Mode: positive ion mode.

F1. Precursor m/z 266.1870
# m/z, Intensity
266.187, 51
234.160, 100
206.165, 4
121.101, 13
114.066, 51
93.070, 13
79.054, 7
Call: Precursor loses CH4O to 234.160. Formula candidates: C14H24N3O2+ (score 0.76, explains 100%). The first would be C14H23N3O2 as [M+H]+. Under C14H24N3O2+: main product ions: 234.160 C13H20N3O+, 206.165 C12H20N3+, 121.101 C9H13+, 114.066 C4H8N3O+, 93.070 C7H9+, 79.054 C6H7+. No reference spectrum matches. Retention time: 192 s.

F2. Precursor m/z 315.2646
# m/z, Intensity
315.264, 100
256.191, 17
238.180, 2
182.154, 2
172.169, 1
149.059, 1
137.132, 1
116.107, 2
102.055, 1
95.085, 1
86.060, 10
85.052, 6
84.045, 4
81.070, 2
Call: Precursor loses C3H9N to 256.191. Formula candidates: C17H35N2O3+ (score 0.80, explains 100%). The first would be C17H34N2O3 as [M+H]+. Under C17H35N2O3+: main product ions: 256.191 C14H26NO3+, 238.180 C14H24NO2+, 182.154 C11H20NO+, 172.169 C10H22NO+, 149.059 C9H9O2+, 137.132 C10H17+, 116.107 C6H14NO+, 102.055 C4H8NO2+, 95.085 C7H11+, 86.060 C4H8NO+, 84.045 C4H6NO+, 81.070 C6H9+. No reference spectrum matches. Retention time: 200 s.

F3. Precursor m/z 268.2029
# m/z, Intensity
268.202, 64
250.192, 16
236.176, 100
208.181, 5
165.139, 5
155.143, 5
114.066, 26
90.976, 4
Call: C14H26N3O2+; most likely C14H25N3O2 as [M+H]+. No structure assigned. Retention time: 202 s.
Fragment ions: m/z 114.066 C4H8N3O+ | m/z 155.143 C10H19O+ | m/z 165.139 C10H17N2+ | m/z 208.181 C12H22N3+ (C2H4O2 lost) | m/z 236.176 C13H22N3O+ (CH4O lost) | m/z 250.192 C14H24N3O+ (H2O lost) | m/z 268.202 C14H26N3O2+ precursor

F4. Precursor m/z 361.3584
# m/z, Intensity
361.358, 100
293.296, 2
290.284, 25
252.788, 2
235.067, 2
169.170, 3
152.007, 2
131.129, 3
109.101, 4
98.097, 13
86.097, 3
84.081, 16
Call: C24H45N2+; most likely C24H44N2 as [M+H]+. No structure assigned. Retention time: 214 s.
Fragment ions: m/z 84.081 C5H10N+ | m/z 86.097 C5H12N+ | m/z 98.097 C6H12N+ | m/z 109.101 C8H13+ | m/z 169.170 C10H21N2+ | m/z 290.284 C20H36N+ (C4H9N lost) | m/z 293.296 C19H37N2+ (C5H8 lost) | m/z 361.358 C24H45N2+ precursor

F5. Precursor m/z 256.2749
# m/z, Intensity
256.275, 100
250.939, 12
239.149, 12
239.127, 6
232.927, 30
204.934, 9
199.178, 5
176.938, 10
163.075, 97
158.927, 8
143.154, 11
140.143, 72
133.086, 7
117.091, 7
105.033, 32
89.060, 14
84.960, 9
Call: Fragments with one fitting formula: 143.154 C8H19N2+, 140.143 C9H18N+. No formula scored well. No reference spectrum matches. Retention time: 219 s.

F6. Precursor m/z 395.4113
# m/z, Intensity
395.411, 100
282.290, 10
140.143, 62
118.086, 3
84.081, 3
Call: [M+H]+ of C24H50N4, probably HALS: 61260-55-7, CC1(C)CC(NCCCCCCNC2CC(C)(C)NC(C)(C)C2)CC(C)(C)N1. Retention time: 220 s.
Fragment ions: m/z 84.081 C5H10N+ tetrahydropyridinium (piperidine type) | m/z 140.143 C9H18N+ | m/z 282.290 C17H36N3+ | m/z 395.411 C24H51N4+ precursor
Candidates for C24H50N4 [M+H]+, with the chance of each: HALS: 61260-55-7, CC1(C)CC(NCCCCCCNC2CC(C)(C)NC(C)(C)C2)CC(C)(C)N1 74% | CC1NC(C)(C)CC(NCCCCCCNC2CC(C)(C)NC(C)C2C)C1C 5% | not listed 21%

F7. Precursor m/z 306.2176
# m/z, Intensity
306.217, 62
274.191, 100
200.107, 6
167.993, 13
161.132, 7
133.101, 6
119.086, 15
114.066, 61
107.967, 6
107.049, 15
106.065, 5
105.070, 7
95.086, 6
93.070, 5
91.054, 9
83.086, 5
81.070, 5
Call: Precursor loses CH4O to 274.191. Fragments with one fitting formula: 161.132 C12H17+, 133.101 C10H13+, 119.086 C9H11+, 105.070 C8H9+, 95.086 C7H11+, 93.070 C7H9+, 91.054 C7H7+. Formula candidates: C17H28N3O2+ (score 0.18, explains 81%). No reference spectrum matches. Retention time: 228 s.

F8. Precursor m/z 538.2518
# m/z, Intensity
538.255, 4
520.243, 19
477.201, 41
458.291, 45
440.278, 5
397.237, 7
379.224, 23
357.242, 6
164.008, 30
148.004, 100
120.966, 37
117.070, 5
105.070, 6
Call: A weak lead: PE 20:4, C25H42NO8P, [M+Na]+. This scan alone may not settle the call. Retention time: 236 s.
Fragment ions: m/z 105.070 C8H9+ | m/z 117.070 C9H9+ | m/z 164.008 C2H8NNaO4P+ | m/z 440.278 C25H39NNaO4+ (H3PO4 lost) | m/z 477.201 C23H35NaO7P+ (C2H7NO lost) | m/z 520.243 C25H40NNaO7P+ (H2O lost) | m/z 538.255 C25H42NNaO8P+ precursor

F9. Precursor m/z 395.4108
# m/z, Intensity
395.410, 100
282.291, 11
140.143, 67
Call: [M+H]+ of C24H50N4, probably HALS: 61260-55-7, CC1(C)CC(NCCCCCCNC2CC(C)(C)NC(C)(C)C2)CC(C)(C)N1. Retention time: 237 s.
Fragment ions: m/z 140.143 C9H18N+ | m/z 282.291 C17H36N3+ | m/z 395.410 C24H51N4+ precursor
Candidates for C24H50N4 [M+H]+, with the chance of each: HALS: 61260-55-7, CC1(C)CC(NCCCCCCNC2CC(C)(C)NC(C)(C)C2)CC(C)(C)N1 72% | CC1NC(C)(C)CC(NCCCCCCNC2CC(C)(C)NC(C)C2C)C1C 5% | not listed 23%

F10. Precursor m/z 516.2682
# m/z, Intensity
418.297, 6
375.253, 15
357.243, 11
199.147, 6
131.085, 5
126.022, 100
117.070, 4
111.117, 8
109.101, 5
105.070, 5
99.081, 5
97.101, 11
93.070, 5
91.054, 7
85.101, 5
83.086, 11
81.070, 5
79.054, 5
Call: Fragments with one fitting formula: 131.085 C10H11+, 111.117 C8H15+, 97.101 C7H13+, 93.070 C7H9+, 91.054 C7H7+, 85.101 C6H13+, 83.086 C6H11+, 81.070 C6H9+, 79.054 C6H7+. No formula scored well. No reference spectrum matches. Retention time: 243 s.

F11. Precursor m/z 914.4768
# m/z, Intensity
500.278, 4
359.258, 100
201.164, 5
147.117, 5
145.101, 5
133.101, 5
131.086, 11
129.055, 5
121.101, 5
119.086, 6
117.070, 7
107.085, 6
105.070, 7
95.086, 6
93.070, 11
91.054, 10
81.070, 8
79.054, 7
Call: Fragments with one fitting formula: 145.101 C11H13+, 131.086 C10H11+, 121.101 C9H13+, 119.086 C9H11+, 117.070 C9H9+, 107.085 C8H11+, 105.070 C8H9+, 95.086 C7H11+, 93.070 C7H9+, 91.054 C7H7+, 81.070 C6H9+, 79.054 C6H7+. No formula scored well. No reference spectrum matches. Retention time: 268 s.

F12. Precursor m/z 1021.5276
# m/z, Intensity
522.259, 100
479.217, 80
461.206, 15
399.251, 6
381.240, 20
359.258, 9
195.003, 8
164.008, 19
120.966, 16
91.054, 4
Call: Composition C50H84N2NaO14P2+; not identified further. Another ion of the same compound would help confirm this. Retention time: 269 s.
Fragment ions: m/z 91.054 C7H7+ | m/z 164.008 C2H8NNaO4P+

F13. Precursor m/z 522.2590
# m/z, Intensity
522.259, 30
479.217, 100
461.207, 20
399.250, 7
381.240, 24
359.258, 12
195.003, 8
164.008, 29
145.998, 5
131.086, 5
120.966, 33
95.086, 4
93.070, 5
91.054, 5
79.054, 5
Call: Probably LPE 20:5, C25H42NO7P, as [M+Na]+. Retention time: 271 s.
Fragment ions: m/z 79.054 C6H7+ | m/z 91.054 C7H7+ | m/z 93.070 C7H9+ | m/z 95.086 C7H11+ | m/z 131.086 C10H11+ | m/z 145.998 C2H6NNaO3P+ | m/z 164.008 C2H8NNaO4P+ | m/z 195.003 C3H9NaO6P+ | m/z 381.240 C23H34NaO3+ | m/z 461.207 C23H35NaO6P+ (C2H7NO lost) | m/z 479.217 C23H37NaO7P+ (C2H5N lost) | m/z 522.259 C25H42NNaO7P+ precursor

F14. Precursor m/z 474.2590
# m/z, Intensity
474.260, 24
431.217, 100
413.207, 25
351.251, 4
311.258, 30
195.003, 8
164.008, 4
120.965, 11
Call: A weak lead: LPE 16:1, C21H42NO7P, [M+Na]+. Retention time: 271 s.
Fragment ions: m/z 164.008 C2H8NNaO4P+ | m/z 195.003 C3H9NaO6P+ | m/z 311.258 C19H35O3+ | m/z 351.251 C19H36NaO4+ | m/z 413.207 C19H35NaO6P+ (C2H7NO lost) | m/z 431.217 C19H37NaO7P+ (C2H5N lost) | m/z 474.260 C21H42NNaO7P+ precursor

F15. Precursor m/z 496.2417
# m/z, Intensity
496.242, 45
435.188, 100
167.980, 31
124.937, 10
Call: Formula candidates: C22H44NO5P2S+ (score 0.56, explains 86%). The first would be C22H43NO5P2S as [M+H]+. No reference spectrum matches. Retention time: 272 s.

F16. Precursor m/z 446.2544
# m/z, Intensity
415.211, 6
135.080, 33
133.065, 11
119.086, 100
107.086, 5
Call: C25H36NO6+; most likely C25H32O6 as [M+NH4]+. No structure assigned. Retention time: 276 s.
Fragment ions: m/z 107.086 C8H11+ | m/z 119.086 C9H11+ | m/z 133.065 C9H9O+ | m/z 135.080 C9H11O+ | m/z 415.211 C24H31O6+ (CH5N lost)
Candidates for C25H32O6 [M+NH4]+, with the chance of each: Cc1ccc(C2OC(C(O)CO)C3OC(c4ccc(C)c(C)c4)OC(C)C3O2)cc1C 13% | Cc1ccc(C2OC3COC(c4ccc(C(C)C)cc4)OC3C(C(O)CO)O2)cc1C 9% | Cc1ccc(C2OCC3OC(c4ccc(C(C)C)cc4)OC(C(O)CO)C3O2)cc1C 5% | not listed 73%

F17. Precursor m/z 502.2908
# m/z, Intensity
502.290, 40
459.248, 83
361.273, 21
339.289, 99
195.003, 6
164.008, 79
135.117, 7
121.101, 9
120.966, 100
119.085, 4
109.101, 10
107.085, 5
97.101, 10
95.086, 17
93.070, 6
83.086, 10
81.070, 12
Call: Composition C23H46NNaO7P+; not identified further. Retention time: 290 s.
Fragment ions: m/z 81.070 C6H9+ | m/z 83.086 C6H11+ | m/z 93.070 C7H9+ | m/z 95.086 C7H11+ | m/z 97.101 C7H13+ | m/z 107.085 C8H11+ | m/z 109.101 C8H13+ | m/z 119.085 C9H11+ | m/z 121.101 C9H13+ | m/z 135.117 C10H15+ | m/z 164.008 C2H8NNaO4P+ | m/z 195.003 C3H9NaO6P+ | m/z 339.289 C21H39O3+ | m/z 361.273 C21H38NaO3+ | m/z 459.248 C21H41NaO7P+ (C2H5N lost) | m/z 502.290 C23H46NNaO7P+ precursor

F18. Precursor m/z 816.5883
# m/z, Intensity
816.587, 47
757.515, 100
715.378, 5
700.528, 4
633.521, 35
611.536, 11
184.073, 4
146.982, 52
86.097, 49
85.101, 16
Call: Best ion formula, uncertain: C46H84NNaO7P+. Retention time: 292 s.
Fragment ions: m/z 85.101 C6H13+ | m/z 86.097 C5H12N+ | m/z 146.982 C2H5NaO4P+ | m/z 757.515 C43H75NaO7P+ (C3H9N lost) | m/z 816.587 C46H84NNaO7P+ precursor

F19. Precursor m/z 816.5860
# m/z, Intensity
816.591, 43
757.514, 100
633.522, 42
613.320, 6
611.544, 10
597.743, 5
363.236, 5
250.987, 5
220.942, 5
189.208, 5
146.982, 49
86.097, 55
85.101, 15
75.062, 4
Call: Best ion formula, uncertain: C46H84NNaO7P+. Retention time: 292 s.
Fragment ions: m/z 85.101 C6H13+ | m/z 86.097 C5H12N+ | m/z 146.982 C2H5NaO4P+ | m/z 757.514 C43H75NaO7P+ (C3H9N lost) | m/z 816.591 C46H84NNaO7P+ precursor

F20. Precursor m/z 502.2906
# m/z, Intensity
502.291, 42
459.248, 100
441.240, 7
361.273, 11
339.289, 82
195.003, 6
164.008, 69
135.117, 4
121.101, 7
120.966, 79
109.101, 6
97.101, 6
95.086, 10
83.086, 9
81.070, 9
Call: C23H46NNaO7P+; most likely C23H46NO7P as [M+Na]+. No structure assigned. Retention time: 296 s.
Fragment ions: m/z 81.070 C6H9+ | m/z 83.086 C6H11+ | m/z 95.086 C7H11+ | m/z 97.101 C7H13+ | m/z 109.101 C8H13+ | m/z 121.101 C9H13+ | m/z 135.117 C10H15+ | m/z 164.008 C2H8NNaO4P+ | m/z 195.003 C3H9NaO6P+ | m/z 361.273 C21H38NaO3+ | m/z 441.240 C21H39NaO6P+ (C2H7NO lost) | m/z 459.248 C21H41NaO7P+ (C2H5N lost) | m/z 502.291 C23H46NNaO7P+ precursor

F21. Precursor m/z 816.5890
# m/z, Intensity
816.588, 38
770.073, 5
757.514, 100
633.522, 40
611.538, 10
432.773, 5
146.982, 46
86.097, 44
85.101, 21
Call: Best ion formula, uncertain: C46H84NNaO7P+. Retention time: 297 s.
Fragment ions: m/z 85.101 C6H13+ | m/z 86.097 C5H12N+ | m/z 146.982 C2H5NaO4P+ | m/z 757.514 C43H75NaO7P+ (C3H9N lost) | m/z 816.588 C46H84NNaO7P+ precursor

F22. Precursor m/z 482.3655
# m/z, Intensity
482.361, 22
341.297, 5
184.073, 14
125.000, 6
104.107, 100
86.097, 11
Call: Fragments with one fitting formula: 104.107 C5H14NO+, 86.097 C5H12N+. Often a marker: 104.107 (choline); isomers are possible. No formula scored well. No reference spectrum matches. Retention time: 299 s.

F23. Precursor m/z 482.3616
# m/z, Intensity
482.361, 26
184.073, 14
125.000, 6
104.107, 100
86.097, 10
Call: Probably LPC O-16:0, C24H52NO6P, as [M+H]+. Retention time: 300 s.
Fragment ions: m/z 86.097 C5H12N+ | m/z 104.107 C5H14NO+ | m/z 125.000 C2H6O4P+ | m/z 184.073 C5H15NO4P+ | m/z 482.361 C24H53NO6P+ precursor

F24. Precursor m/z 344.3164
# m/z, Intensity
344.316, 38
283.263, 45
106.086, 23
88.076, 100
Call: Tentatively N,N-bis(2-hydroxyethyl)hexadecanamide, CCCCCCCCCCCCCCCC(=O)N(CCO)CCO or a related isomer (C20H41NO3, [M+H]+). Retention time: 308 s.
Fragment ions: m/z 88.076 C4H10NO+ | m/z 106.086 C4H12NO2+ | m/z 283.263 C18H35O2+ (C2H7NO lost) | m/z 344.316 C20H42NO3+ precursor
Candidates for C20H41NO3 [M+H]+, with the chance of each: N,N-bis(2-hydroxyethyl)hexadecanamide, CCCCCCCCCCCCCCCC(=O)N(CCO)CCO 64% | 2-(2-hydroxyethylamino)ethyl hexadecanoate, CCCCCCCCCCCCCCCC(=O)OCCNCCO (in silico) 4% | not listed 32%

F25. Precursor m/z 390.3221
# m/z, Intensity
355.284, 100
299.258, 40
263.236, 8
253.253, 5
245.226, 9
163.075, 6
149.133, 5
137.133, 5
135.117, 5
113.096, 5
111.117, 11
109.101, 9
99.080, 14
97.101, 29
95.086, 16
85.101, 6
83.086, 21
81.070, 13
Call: Probably MG 18:1;O, C21H40O5, as [M+NH4]+. Retention time: 315 s.
Fragment ions: m/z 81.070 C6H9+ | m/z 83.086 C6H11+ | m/z 85.101 C6H13+ | m/z 95.086 C7H11+ | m/z 97.101 C7H13+ | m/z 99.080 C6H11O+ | m/z 109.101 C8H13+ | m/z 111.117 C8H15+ | m/z 113.096 C7H13O+ | m/z 135.117 C10H15+ | m/z 137.133 C10H17+ | m/z 149.133 C11H17+ | m/z 163.075 C10H11O2+ | m/z 245.226 C18H29+ | m/z 253.253 C17H33O+ | m/z 263.236 C18H31O+ | m/z 299.258 C18H35O3+ (C3H9NO2 lost) | m/z 355.284 C21H39O4+ (H2O + NH3 lost)

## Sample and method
Organism: Tunicata
MS platform: 6545 Q-TOF LC/MS
Preparation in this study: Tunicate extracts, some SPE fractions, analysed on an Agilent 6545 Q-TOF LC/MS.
Material: tunicate
Method: Agilent 6545 Q-TOF LC/MS
Project: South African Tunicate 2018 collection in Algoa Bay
